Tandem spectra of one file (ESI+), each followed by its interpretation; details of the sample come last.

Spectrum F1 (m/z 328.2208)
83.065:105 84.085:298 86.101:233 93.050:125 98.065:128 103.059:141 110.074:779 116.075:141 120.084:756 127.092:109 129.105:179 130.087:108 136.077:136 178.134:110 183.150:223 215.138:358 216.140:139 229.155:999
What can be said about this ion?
Ion formula probably C16H30N3O4+. tR 3.0 min.

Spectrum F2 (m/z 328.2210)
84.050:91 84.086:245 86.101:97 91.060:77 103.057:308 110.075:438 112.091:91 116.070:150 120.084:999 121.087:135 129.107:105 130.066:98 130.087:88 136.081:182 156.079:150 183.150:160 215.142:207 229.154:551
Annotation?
Ion formula probably C16H30N3O4+. This scan alone may not settle the call. Much of the strong signal is not assigned to this ion. tR 3.0 min.

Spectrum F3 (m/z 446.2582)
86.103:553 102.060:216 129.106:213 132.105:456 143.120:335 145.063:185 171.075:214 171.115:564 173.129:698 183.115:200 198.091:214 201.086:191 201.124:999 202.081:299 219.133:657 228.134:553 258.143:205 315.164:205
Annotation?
No confident match or formula. tR 3.0 min.

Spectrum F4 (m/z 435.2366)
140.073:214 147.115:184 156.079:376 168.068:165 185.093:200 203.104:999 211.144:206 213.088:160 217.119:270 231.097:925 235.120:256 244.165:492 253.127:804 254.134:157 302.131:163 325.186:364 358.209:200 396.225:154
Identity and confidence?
Unassigned. tR 3.0 min.

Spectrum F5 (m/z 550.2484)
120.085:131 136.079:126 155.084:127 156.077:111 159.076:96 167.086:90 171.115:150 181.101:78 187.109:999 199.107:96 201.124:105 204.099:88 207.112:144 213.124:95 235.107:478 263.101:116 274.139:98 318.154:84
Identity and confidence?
Composition C25H36N5O9+; not identified further. This scan alone may not settle the call. tR 3.0 min.

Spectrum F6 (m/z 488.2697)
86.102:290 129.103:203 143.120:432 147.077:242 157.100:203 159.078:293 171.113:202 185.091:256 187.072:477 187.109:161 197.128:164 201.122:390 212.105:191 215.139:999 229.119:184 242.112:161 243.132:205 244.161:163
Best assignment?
Ion C21H38N5O8+, likely [M+H]+ of C21H37N5O8; structure open. This scan alone may not settle the call. Estimated probability 0.79. tR 3.1 min.
Peak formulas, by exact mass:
m/z 129.103 C6H13N2O+
m/z 147.077 C5H11N2O3+
m/z 171.113 C8H15N2O2+
m/z 187.072 C7H11N2O4+
m/z 187.109 C8H15N2O3+
m/z 197.128 C10H17N2O2+
m/z 212.105 C11H16O4+•
m/z 215.139 C10H19N2O3+
m/z 229.119 C10H17N2O4+
m/z 243.132 C9H17N5O3+•

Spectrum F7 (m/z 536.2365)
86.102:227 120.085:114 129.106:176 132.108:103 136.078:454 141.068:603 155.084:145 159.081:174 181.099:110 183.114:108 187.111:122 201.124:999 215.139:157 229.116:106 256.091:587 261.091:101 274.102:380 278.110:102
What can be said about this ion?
Unknown. tR 3.1 min.

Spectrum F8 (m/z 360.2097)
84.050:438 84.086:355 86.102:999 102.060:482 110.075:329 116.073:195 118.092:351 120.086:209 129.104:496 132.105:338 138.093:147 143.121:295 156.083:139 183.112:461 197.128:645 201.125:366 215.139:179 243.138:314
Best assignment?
Ion formula probably C16H30N3O6+. This scan alone may not settle the call. Much of the strong signal is not assigned to this ion. tR 3.1 min.

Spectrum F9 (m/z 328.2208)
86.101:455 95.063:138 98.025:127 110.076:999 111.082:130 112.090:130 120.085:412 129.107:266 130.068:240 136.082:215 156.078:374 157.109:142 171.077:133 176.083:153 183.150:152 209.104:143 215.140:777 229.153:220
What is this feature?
Ion formula probably C16H30N3O4+. This scan alone may not settle the call. Much of the strong signal is not assigned to this ion. tR 3.1 min.

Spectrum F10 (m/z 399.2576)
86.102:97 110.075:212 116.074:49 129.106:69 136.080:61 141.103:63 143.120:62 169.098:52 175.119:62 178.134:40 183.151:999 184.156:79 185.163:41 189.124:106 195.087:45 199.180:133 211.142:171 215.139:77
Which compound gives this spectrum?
Fragments with one fitting formula: 169.098 C8H13N2O2+, 141.103 C7H13N2O+. tR 3.2 min.

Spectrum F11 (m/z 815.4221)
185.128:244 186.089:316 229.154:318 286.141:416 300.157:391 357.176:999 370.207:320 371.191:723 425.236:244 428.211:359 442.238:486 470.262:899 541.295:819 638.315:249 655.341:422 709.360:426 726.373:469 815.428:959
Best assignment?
Ion formula probably C34H59N10O13+. Estimated probability 0.69. tR 3.2 min.
Peak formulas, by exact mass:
m/z 185.128 C9H17N2O2+
m/z 229.154 C11H21N2O3+
m/z 370.207 C15H32NO9+
m/z 709.360 C27H51N9O13+•
m/z 815.428 precursor

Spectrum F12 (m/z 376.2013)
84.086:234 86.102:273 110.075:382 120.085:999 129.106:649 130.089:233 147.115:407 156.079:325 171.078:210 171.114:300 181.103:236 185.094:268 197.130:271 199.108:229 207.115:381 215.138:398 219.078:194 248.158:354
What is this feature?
No confident match or formula. tR 3.2 min.

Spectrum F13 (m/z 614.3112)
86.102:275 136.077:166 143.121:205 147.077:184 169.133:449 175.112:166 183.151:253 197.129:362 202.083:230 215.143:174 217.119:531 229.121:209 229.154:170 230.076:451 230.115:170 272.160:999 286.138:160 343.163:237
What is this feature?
Ion C26H44N7O10+, likely [M+H]+ of C26H43N7O10; structure open. This scan alone may not settle the call. Estimated probability 0.83. tR 3.2 min.
Peak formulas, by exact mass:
m/z 136.077 C8H10NO+
m/z 147.077 C5H11N2O3+
m/z 169.133 C9H17N2O+
m/z 175.112 C12H15O+
m/z 197.129 C10H17N2O2+
m/z 202.083 C7H12N3O4+
m/z 215.143 C15H19O+
m/z 217.119 C9H17N2O4+
m/z 229.121 C11H13N6+
m/z 229.154 C11H21N2O3+
m/z 230.076 C6H10N6O4+•
m/z 230.115 C10H12N7+
m/z 272.160 C12H22N3O4+
m/z 343.163 C14H23N4O6+

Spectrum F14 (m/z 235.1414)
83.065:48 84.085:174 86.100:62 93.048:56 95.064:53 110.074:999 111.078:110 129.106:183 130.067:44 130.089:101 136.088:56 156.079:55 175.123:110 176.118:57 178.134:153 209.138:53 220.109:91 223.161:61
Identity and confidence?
Ion formula probably C13H19N2O2+. May be an in-source fragment. Much of the strong signal is not assigned to this ion. tR 3.2 min.

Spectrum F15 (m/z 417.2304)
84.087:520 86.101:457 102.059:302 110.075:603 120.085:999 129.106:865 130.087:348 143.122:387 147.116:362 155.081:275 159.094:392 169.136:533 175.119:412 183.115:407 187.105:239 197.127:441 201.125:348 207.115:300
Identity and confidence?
Not annotated. tR 3.3 min.

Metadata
Source: Mus musculus
Mass spectrometer: maXis 4G
Run details: extract: methanol-water (7:3); treatment: taurocholic acid gavage; material: jejunum
Data set: Bile acids gavage experiment
Keywords: bile acids, mice
Repository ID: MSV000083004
